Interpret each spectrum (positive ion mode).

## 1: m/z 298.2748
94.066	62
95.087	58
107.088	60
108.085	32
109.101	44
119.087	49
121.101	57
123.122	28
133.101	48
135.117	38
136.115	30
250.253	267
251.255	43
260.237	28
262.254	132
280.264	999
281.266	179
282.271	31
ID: A weak lead: SPB 18:2;O2, C18H35NO2, [M+H]+. Eluted at 5.2 min.
Peak assignments: m/z 280.264 C18H34NO+ (loss of H2O) | m/z 262.254 C18H32N+ (loss of 2 H2O) | m/z 250.253 C17H32N+ (loss of CH4O2) | m/z 133.101 C10H13+ (loss of C8H23NO2) | m/z 121.101 C9H13+ (loss of C9H23NO2) | m/z 119.087 C9H11+ (loss of C9H25NO2) | m/z 109.101 C8H13+ (loss of C10H23NO2) | m/z 95.087 C7H11+ | m/z 94.066 C6H8N+

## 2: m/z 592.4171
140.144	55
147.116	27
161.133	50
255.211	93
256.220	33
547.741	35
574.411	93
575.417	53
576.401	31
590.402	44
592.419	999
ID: Likely formula C34H57NO7 ([M+H]+, ion C34H58NO7+). Eluted at 3.6 min.
Peak assignments: m/z 592.419 C34H58NO7+ precursor | m/z 574.411 C34H56NO6+ (loss of H2O) | m/z 255.211 C19H27+ | m/z 161.133 C12H17+ | m/z 140.144 C9H18N+
Possible structures for C34H57NO7 [M+H]+ (probability): CC1CCC2(OC3CC4C5CCC6CC(OC7OC(CO)C(O)C(O)C7O)CCC6(C)C5CCC4(C)C3C2C)N(C)C1 (in silico): 0.18 | other: 0.82

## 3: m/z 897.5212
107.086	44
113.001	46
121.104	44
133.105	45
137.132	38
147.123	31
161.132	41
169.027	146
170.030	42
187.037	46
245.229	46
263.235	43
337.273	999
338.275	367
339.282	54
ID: Best ion formula, uncertain: C44H83O14P2+. Eluted at 6.1 min.
Peak assignments: m/z 337.273 C21H37O3+ | m/z 245.229 C18H29+ | m/z 187.037 C4H12O6P+ | m/z 169.027 C4H10O5P+ | m/z 113.001 CH6O4P+ | m/z 107.086 C8H11+
Possible structures for C22H41O7P [2M+H]+ (probability): CCCCCC=CCC=CCCCCCCCC(=O)OCC(O)COP(=O)(O)OC: 0.30 | other: 0.70

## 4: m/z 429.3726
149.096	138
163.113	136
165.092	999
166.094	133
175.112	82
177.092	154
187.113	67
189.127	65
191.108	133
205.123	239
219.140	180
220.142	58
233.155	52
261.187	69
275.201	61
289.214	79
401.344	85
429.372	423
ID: Likely formula C29H48O2 ([M+H]+, ion C29H49O2+). Eluted at 9.2 min.
Peak assignments: m/z 429.372 C29H49O2+ precursor | m/z 401.344 C27H45O2+ (loss of C2H4) | m/z 275.201 C18H27O2+ (loss of C11H22) | m/z 261.187 C17H25O2+ (loss of C12H24) | m/z 233.155 C15H21O2+ (loss of C14H28) | m/z 219.140 C14H19O2+ | m/z 205.123 C13H17O2+ | m/z 191.108 C12H15O2+ | m/z 187.113 C13H15O+ | m/z 177.092 C11H13O2+ | m/z 175.112 C12H15O+ | m/z 165.092 C10H13O2+ | m/z 163.113 C11H15O+ | m/z 149.096 C10H13O+
Possible structures for C29H48O2 [M+H]+ (probability): C=C(C)CCCC(C)CCCC(C)CCCC1(C)CCc2c(C)c(O)c(C)c(C)c2O1: 0.30 | C=C(C)C(CCC(C)CCCC(C)C)CCC1(C)CCc2c(C)c(O)c(C)c(C)c2O1: 0.03 | other: 0.67

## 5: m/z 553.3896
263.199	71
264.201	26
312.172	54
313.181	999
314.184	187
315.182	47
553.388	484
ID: Likely formula C30H58O5S ([M+Na]+, ion C30H58NaO5S+). Eluted at 9.3 min.
Peak assignments: m/z 553.388 C30H58NaO5S+ precursor | m/z 313.181 C15H30NaO3S+ | m/z 263.199 C15H28NaO2+
Possible structures for C30H58O5S [M+Na]+ (probability): Didodecyl 3,3'-sulphinylbispropionate, CCCCCCCCCCCCOC(=O)CC[S+]([O-])CCC(=O)OCCCCCCCCCCCC: 0.37 | other: 0.63

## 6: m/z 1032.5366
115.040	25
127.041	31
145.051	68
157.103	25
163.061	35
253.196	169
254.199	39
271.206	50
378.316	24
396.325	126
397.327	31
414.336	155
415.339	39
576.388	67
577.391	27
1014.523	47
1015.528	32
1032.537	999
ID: [M+H]+ of C50H81NO21; probably Dehydrotomatine, CC1CCC2(NC1)OC1CC3C4CC=C5CC(OC6OC(CO)C(OC7OC(CO)C(O)C(OC8OCC(O)C(O)C8O)C7OC7OC(CO)C(O)C(O)C7O)C(O)C6O)CCC5(C)C4CCC3(C)C1C2C or a near isomer. Class: Steroids and steroid derivatives. Eluted at 3.4 min.
Peak assignments: m/z 1032.537 C50H82NO21+ precursor | m/z 378.316 C27H40N+ | m/z 271.206 C19H27O+ | m/z 253.196 C19H25+ | m/z 163.061 C6H11O5+ | m/z 157.103 C12H13+ | m/z 145.051 C6H9O4+ | m/z 127.041 C6H7O3+ | m/z 115.040 C5H7O3+
Possible structures for C50H81NO21 [M+H]+ (probability): Dehydrotomatine, CC1CCC2(NC1)OC1CC3C4CC=C5CC(OC6OC(CO)C(OC7OC(CO)C(O)C(OC8OCC(O)C(O)C8O)C7OC7OC(CO)C(O)C(O)C7O)C(O)C6O)CCC5(C)C4CCC3(C)C1C2C: 0.44 | other: 0.56

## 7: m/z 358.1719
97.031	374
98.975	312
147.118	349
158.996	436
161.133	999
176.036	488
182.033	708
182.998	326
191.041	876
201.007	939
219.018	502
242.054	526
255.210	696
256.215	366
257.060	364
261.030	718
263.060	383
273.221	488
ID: Fragments with one fitting formula: 147.118 C11H15+. Eluted at 3.5 min.

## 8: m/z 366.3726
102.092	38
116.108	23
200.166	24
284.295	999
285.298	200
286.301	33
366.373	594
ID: [M+H]+ of C24H47NO; probably N-cyclohexyloctadecanamide, CCCCCCCCCCCCCCCCCC(=O)NC1CCCCC1 or a near isomer. Class: Fatty Acyls. Eluted at 8.9 min.
Peak assignments: m/z 366.373 C24H48NO+ precursor | m/z 284.295 C18H38NO+ (loss of C6H10)
Possible structures for C24H47NO [M+H]+ (probability): N-cyclohexyloctadecanamide, CCCCCCCCCCCCCCCCCC(=O)NC1CCCCC1: 0.78 | other: 0.22

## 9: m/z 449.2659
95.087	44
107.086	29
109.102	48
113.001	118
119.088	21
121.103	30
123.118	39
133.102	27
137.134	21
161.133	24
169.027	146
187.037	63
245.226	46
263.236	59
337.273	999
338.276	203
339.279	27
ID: [M+H]+ of C22H41O7P; a weak lead is CCCCCC=CCC=CCCCCCCCC(=O)OCC(O)COP(=O)(O)OC or something close to it. Class: Glycerophospholipids. Eluted at 6.1 min.
Peak assignments: m/z 337.273 C21H37O3+ (loss of CH5O4P) | m/z 245.226 C18H29+ | m/z 187.037 C4H12O6P+ | m/z 169.027 C4H10O5P+ | m/z 113.001 CH6O4P+ | m/z 109.102 C8H13+ | m/z 95.087 C7H11+
Possible structures for C22H41O7P [M+H]+ (probability): CCCCCC=CCC=CCCCCCCCC(=O)OCC(O)COP(=O)(O)OC: 0.60 | CCCCCC=CCC=CCCCCCCCC(=O)OC(CO)COP(=O)(O)OC (in silico): 0.04 | other: 0.36

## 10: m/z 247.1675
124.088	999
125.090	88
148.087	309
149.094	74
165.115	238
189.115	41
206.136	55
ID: Best ion formula, uncertain: C12H19N6+. Eluted at 9.1 min.
Peak assignments: m/z 189.115 C10H13N4+ (loss of C2H6N2) | m/z 165.115 C8H13N4+ (loss of C4H6N2) | m/z 148.087 C8H10N3+ (loss of C4H9N3) | m/z 124.088 C6H10N3+ (loss of C6H9N3)

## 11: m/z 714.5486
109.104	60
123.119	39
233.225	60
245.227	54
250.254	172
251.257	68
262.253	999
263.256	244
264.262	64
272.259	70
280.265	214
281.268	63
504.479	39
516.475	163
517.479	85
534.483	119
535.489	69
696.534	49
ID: A weak lead: HexCer 34:2;O3, C40H75NO9, [M+H]+. Eluted at 8.7 min.
Peak assignments: m/z 535.489 C38H63O+ (loss of C2H13NO8) | m/z 517.479 C38H61+ (loss of C2H15NO9) | m/z 280.265 C18H34NO+ | m/z 272.259 C16H34NO2+ | m/z 262.253 C18H32N+ | m/z 250.254 C17H32N+ | m/z 245.227 C18H29+

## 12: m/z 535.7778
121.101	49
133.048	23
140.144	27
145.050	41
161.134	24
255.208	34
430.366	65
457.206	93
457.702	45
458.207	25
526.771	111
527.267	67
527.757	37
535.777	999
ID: Fragments with one fitting formula: 161.134 C12H17+, 140.144 C9H18N+, 121.101 C9H13+. Eluted at 3.6 min.

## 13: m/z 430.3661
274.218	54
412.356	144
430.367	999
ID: The ion is C28H48NO2+. A better scan would help confirm this. Eluted at 3.7 min.

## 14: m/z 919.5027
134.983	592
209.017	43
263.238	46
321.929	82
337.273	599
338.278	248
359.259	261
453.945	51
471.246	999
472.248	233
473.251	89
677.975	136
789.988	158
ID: The ion is C44H82NaO14P2+. Eluted at 6.1 min.
Peak assignments: m/z 134.983 CH5NaO4P+

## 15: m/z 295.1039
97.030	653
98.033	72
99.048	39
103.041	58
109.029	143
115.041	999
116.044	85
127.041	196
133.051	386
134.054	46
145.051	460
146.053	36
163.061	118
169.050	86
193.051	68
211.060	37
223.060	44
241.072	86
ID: Likely formula C11H18O9 ([M+H]+, ion C11H19O9+). Eluted at 3.5 min.
Peak assignments: m/z 241.072 C11H13O6+ (loss of 3 H2O) | m/z 193.051 C10H9O4+ (loss of CH10O5) | m/z 169.050 C8H9O4+ (loss of C3H10O5) | m/z 163.061 C6H11O5+ (loss of C5H8O4) | m/z 145.051 C6H9O4+ (loss of C5H10O5) | m/z 133.051 C5H9O4+ (loss of C6H10O5) | m/z 127.041 C6H7O3+ (loss of C5H12O6) | m/z 115.041 C5H7O3+ (loss of C6H12O6) | m/z 109.029 C6H5O2+ (loss of C5H14O7) | m/z 103.041 C4H7O3+ (loss of C7H12O6) | m/z 97.030 C5H5O2+ (loss of C6H14O7)
Possible structures for C11H20O10 [M+H-H2O]+ (probability): Vicianose, OC1COC(OCC2OC(O)C(O)C(O)C2O)C(O)C1O: 0.12 | other: 0.88

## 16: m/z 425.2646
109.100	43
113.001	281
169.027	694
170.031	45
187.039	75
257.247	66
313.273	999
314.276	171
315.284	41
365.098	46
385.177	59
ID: [M+H]+ of C20H41O7P; a weak lead is CCCCCCCCCCCCCCCC(=O)OCC(O)COP(=O)(O)OC or something close to it. Class: Glycerophospholipids. Eluted at 6.6 min.
Peak assignments: m/z 313.273 C19H37O3+ (loss of CH5O4P) | m/z 169.027 C4H10O5P+ | m/z 113.001 CH6O4P+
Possible structures for C20H41O7P [M+H]+ (probability): CCCCCCCCCCCCCCCC(=O)OCC(O)COP(=O)(O)OC: 0.61 | CCCCCCCCCCCCCCCC(=O)OC(CO)COP(=O)(O)OC (in silico): 0.05 | other: 0.34

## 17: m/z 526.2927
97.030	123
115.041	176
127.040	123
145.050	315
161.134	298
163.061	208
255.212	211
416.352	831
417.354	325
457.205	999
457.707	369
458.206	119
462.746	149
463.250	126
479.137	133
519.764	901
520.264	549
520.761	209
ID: Fragments with one fitting formula: 161.134 C12H17+, 97.030 C5H5O2+. Eluted at 3.5 min.

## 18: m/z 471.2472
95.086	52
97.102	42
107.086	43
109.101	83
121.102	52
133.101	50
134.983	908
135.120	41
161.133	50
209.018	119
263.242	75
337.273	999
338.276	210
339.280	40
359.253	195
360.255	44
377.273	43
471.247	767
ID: [M+Na]+ of C22H41O7P; a weak lead is CCCCCC=CCC=CCCCCCCCC(=O)OCC(O)COP(=O)(O)OC or something close to it. Class: Glycerophospholipids. Eluted at 6.1 min.
Peak assignments: m/z 471.247 C22H41NaO7P+ precursor | m/z 209.018 C4H11NaO6P+ | m/z 161.133 C12H17+ | m/z 134.983 CH5NaO4P+ | m/z 133.101 C10H13+ | m/z 121.102 C9H13+ | m/z 109.101 C8H13+ | m/z 107.086 C8H11+ | m/z 97.102 C7H13+ | m/z 95.086 C7H11+
Possible structures for C22H41O7P [M+Na]+ (probability): CCCCCC=CCC=CCCCCCCCC(=O)OCC(O)COP(=O)(O)OC: 0.43 | CCCCCC=CCC=CCCCCCCCC(=O)OC(CO)COP(=O)(O)OC (in silico): 0.06 | other: 0.51

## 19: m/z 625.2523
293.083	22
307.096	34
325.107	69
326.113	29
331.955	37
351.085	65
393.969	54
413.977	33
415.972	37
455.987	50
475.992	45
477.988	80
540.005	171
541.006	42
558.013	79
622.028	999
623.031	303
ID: Best ion formula, uncertain: C36H37N2O8+. Some main peaks are unassigned, so the spectrum may be mixed. Eluted at 4.3 min.

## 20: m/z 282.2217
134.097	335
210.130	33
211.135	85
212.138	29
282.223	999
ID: [M+H]+ of C20H27N; best candidate, uncertain: N-phenyl-4-(2,4,4-trimethylpentan-2-yl)aniline, CC(C)(C)CC(C)(C)c1ccc(Nc2ccccc2)cc1. Class: Benzene and substituted derivatives. Eluted at 7.6 min.
Peak assignments: m/z 282.223 C20H28N+ precursor | m/z 210.130 C15H16N+ (loss of C5H12) | m/z 134.097 C9H12N+ (loss of C11H16)
Possible structures for C20H27N [M+H]+ (probability): N-phenyl-4-(2,4,4-trimethylpentan-2-yl)aniline, CC(C)(C)CC(C)(C)c1ccc(Nc2ccccc2)cc1: 0.57 | DBDPA, CC(C)(C)c1ccc(Nc2ccc(C(C)(C)C)cc2)cc1: 0.10 | 4-(2-methylheptan-2-yl)-N-phenylaniline, CCCCCC(C)(C)c1ccc(Nc2ccccc2)cc1: 0.06 | other: 0.27

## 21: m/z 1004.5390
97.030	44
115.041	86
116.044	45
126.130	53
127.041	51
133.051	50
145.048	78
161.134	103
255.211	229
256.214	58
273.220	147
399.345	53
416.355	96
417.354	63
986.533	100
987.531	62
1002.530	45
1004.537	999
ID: Precursor loses H2O to 986.533. Fragments with one fitting formula: 161.134 C12H17+, 126.130 C8H16N+. Eluted at 3.5 min.

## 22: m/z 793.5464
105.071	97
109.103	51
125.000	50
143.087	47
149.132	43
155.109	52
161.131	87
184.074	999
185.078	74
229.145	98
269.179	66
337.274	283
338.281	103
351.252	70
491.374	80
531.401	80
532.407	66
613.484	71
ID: Likely formula C44H74NO8P ([M+NH4]+, ion C44H78N2O8P+). Eluted at 8.3 min.
Peak assignments: m/z 229.145 C12H21O4+ | m/z 184.074 C5H15NO4P+ | m/z 155.109 C9H15O2+ | m/z 143.087 C11H11+ | m/z 105.071 C8H9+

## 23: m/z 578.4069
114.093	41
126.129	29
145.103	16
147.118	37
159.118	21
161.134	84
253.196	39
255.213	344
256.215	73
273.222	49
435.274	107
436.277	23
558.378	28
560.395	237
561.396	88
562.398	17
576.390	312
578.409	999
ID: [M+H]+ of C33H55NO7; a weak lead is CC1CCC2(NC1)OC1CC3C4CCC5CC(OC6OC(CO)C(O)C(O)C6O)CCC5(C)C4CCC3(C)C1C2C or something close to it. Class: Steroids and steroid derivatives. Eluted at 3.4 min.
Peak assignments: m/z 578.409 C33H56NO7+ precursor | m/z 560.395 C33H54NO6+ (loss of H2O) | m/z 435.274 C25H39O6+ (loss of C8H17NO) | m/z 273.222 C19H29O+ | m/z 255.213 C19H27+ | m/z 253.196 C19H25+ | m/z 161.134 C12H17+ | m/z 159.118 C12H15+ | m/z 147.118 C11H15+ | m/z 145.103 C11H13+ | m/z 126.129 C8H16N+ | m/z 114.093 C6H12NO+
Possible structures for C33H55NO7 [M+H]+ (probability): CC1CCC2(NC1)OC1CC3C4CCC5CC(OC6OC(CO)C(O)C(O)C6O)CCC5(C)C4CCC3(C)C1C2C: 0.69 | other: 0.31

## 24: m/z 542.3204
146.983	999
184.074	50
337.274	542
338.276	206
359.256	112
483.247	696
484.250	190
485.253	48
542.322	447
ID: Likely formula C26H50NO7P ([M+Na]+, ion C26H50NNaO7P+). Class: Glycerophospholipids. Eluted at 5.5 min.
Peak assignments: m/z 542.322 C26H50NNaO7P+ precursor | m/z 483.247 C23H41NaO7P+ (loss of C3H9N) | m/z 359.256 C21H36NaO3+ (loss of C5H14NO4P) | m/z 146.983 C2H5NaO4P+

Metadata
Organism: Solanum lycopersicum
Mass spectrometer: maXis
Material: stem
Method: maXis QTOF, C18, positive mode
Study: 3D Nightshade MaXis
Keywords: Plant, Metabolomics, Untargeted Metabolomics, Nightshade
